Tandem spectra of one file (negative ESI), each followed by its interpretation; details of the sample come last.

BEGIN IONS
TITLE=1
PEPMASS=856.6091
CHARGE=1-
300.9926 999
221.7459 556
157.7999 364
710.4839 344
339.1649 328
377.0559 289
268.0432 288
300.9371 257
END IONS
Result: Best ion formula, uncertain: C47H87NO10P-. A better scan would help confirm this. tR 468 s. Collision energy 40.

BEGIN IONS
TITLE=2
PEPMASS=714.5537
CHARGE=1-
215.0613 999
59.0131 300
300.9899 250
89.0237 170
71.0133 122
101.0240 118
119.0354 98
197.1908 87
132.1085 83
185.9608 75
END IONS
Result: Best ion formula, uncertain: C40H76NO9-. Some main peaks are unassigned, so the spectrum may be mixed. tR 463 s. Collision energy 40.

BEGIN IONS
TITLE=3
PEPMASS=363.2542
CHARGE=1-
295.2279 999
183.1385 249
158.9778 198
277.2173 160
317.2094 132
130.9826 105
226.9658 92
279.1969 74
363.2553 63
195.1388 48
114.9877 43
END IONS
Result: Best ion formula, uncertain: C22H35O4-. This ion alone may not settle the call. The spectrum may be mixed. tR 468 s. Collision energy 40.

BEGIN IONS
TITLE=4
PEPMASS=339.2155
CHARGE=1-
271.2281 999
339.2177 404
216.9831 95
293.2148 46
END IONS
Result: Best ion formula, uncertain: C17H32NaO5-. This ion alone may not settle the call. tR 464 s. Collision energy 40.

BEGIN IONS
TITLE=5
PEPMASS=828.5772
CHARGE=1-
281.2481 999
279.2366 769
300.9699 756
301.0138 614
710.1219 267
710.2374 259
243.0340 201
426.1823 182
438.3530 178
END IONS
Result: Ion formula C45H83NO10P-; adduct and structure open. tR 465 s. Collision energy 40.

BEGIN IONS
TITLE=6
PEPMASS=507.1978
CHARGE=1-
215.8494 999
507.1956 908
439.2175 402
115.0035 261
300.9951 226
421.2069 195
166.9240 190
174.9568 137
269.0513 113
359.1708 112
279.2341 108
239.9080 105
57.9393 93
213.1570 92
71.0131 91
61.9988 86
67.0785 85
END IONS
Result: No confident formula. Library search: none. tR 463 s. Collision energy 40.

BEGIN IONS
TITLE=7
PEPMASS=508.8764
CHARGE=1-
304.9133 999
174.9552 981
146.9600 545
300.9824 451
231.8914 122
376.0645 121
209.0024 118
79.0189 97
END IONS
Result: Reads as inorganic or metal-containing ion. (p = 0.80) The spectrum may be mixed. tR 468 s. Collision energy 40.

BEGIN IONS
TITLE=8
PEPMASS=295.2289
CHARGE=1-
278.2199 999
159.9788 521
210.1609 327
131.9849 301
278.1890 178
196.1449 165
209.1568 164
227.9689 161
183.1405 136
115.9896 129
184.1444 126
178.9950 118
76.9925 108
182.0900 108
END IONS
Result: Ion formula C18H31O3-; adduct and structure open. A better scan would help confirm this. Some main peaks are unassigned, so the spectrum may be mixed. tR 465 s. Collision energy 40.

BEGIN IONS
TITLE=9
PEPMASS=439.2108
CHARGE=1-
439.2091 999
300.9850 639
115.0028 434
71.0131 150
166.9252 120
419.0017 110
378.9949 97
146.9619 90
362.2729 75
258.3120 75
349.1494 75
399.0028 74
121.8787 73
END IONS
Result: No confident formula. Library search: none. The spectrum may be mixed. tR 468 s. Collision energy 40.

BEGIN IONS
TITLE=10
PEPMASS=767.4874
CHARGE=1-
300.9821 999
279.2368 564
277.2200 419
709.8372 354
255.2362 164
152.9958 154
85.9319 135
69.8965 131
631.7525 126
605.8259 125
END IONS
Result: Best ion formula, uncertain: C42H72O10P-. Some main peaks are unassigned, so the spectrum may be mixed. tR 463 s. Collision energy 40.

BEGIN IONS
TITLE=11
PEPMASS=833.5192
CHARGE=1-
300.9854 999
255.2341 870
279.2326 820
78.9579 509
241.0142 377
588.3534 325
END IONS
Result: Ion formula C43H78O13P-; adduct and structure open. tR 466 s. Collision energy 40.

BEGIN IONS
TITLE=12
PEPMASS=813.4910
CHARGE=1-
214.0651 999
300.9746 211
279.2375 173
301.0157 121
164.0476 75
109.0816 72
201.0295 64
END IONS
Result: Best ion formula, uncertain: C43H74O12P-. This ion alone may not settle the call. tR 468 s. Collision energy 40.

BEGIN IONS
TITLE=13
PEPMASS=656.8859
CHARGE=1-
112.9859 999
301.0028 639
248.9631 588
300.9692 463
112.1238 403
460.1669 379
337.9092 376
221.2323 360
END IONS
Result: Reads as inorganic or metal-containing ion. (p = 0.80). tR 470 s. Collision energy 40.

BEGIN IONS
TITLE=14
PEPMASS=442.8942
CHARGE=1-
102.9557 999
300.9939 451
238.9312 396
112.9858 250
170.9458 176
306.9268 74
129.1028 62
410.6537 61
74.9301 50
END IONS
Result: Reads as inorganic or metal-containing ion. (p = 0.80). tR 467 s. Collision energy 40.

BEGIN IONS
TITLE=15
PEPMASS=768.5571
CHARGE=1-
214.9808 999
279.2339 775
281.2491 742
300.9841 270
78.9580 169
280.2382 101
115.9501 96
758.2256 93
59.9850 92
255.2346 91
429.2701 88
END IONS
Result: Ion formula C43H79NO8P-; adduct and structure open. A better scan would help confirm this. The spectrum may be mixed. tR 468 s. Collision energy 40.

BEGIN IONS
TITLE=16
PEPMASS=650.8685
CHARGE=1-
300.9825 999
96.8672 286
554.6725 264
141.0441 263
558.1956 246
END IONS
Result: Reads as inorganic or metal-containing ion. (p = 0.65). tR 467 s. Collision energy 40.

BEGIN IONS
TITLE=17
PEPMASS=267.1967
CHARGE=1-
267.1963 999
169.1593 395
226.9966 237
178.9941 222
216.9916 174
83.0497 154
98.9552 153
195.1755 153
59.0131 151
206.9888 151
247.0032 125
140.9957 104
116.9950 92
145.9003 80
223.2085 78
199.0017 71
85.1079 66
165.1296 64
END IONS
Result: C16H27O3-; most likely C16H28O3 as [M-H]-. No structure assigned. tR 469 s. Collision energy 40.

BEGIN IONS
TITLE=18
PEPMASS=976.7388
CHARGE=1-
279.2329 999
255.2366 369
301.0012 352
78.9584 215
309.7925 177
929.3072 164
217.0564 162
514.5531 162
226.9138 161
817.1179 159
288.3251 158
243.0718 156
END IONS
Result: Best ion formula, uncertain: C57H103NO9P-. tR 467 s. Collision energy 40.

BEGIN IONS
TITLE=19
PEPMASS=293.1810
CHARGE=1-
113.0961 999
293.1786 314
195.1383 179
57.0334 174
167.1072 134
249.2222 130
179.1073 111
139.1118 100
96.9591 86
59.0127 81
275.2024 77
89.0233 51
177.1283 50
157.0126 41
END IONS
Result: No confident formula. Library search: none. The spectrum may be mixed. tR 466 s. Collision energy 40.

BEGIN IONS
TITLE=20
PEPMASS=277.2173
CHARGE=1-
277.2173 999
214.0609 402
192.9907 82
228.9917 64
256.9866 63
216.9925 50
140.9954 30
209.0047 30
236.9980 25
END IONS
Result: Ion formula C18H29O2-; adduct and structure open. A better scan would help confirm this. tR 466 s. Collision energy 40.

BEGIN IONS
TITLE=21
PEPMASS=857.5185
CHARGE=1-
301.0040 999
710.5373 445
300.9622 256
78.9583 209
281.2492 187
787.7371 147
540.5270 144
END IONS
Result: Likely the lipid PI 36:4 (C45H79O13P, [M-H]-). A better scan would help confirm this. (p = 0.77). tR 466 s. Collision energy 40.
Annotated peaks: 78.9583 O3P-

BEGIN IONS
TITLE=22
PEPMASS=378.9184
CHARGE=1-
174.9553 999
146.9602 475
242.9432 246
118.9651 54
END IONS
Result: Reads as inorganic or metal-containing ion. (p = 0.80). tR 469 s. Collision energy 40.

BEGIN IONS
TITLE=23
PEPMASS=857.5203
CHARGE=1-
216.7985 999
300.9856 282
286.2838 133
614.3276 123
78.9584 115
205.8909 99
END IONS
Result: Best ion formula, uncertain: C45H78O13P-. A better scan would help confirm this. Some main peaks are unassigned, so the spectrum may be mixed. tR 464 s. Collision energy 40.

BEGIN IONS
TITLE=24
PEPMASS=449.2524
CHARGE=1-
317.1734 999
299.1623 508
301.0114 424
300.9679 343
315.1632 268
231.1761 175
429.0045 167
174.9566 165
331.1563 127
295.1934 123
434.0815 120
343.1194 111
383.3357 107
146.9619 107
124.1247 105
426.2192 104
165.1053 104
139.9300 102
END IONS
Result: Best ion formula, uncertain: C23H38NaO7-. This ion alone may not settle the call. The spectrum may be mixed. tR 470 s. Collision energy 40.

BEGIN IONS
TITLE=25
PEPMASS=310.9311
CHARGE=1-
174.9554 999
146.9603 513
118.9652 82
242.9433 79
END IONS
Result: Reads as inorganic or metal-containing ion. (p = 0.80). tR 468 s. Collision energy 40.

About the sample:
Source: Triticum aestivum
Mass spectrometer: Thermo Q Exactive HF-X Orbitrap
Sample: strain: Zhoumai 22; material: grain; extract: 80% methanol; method: negative polarity, C18; cultivar: ZM22; sample source: wheat grains
Study: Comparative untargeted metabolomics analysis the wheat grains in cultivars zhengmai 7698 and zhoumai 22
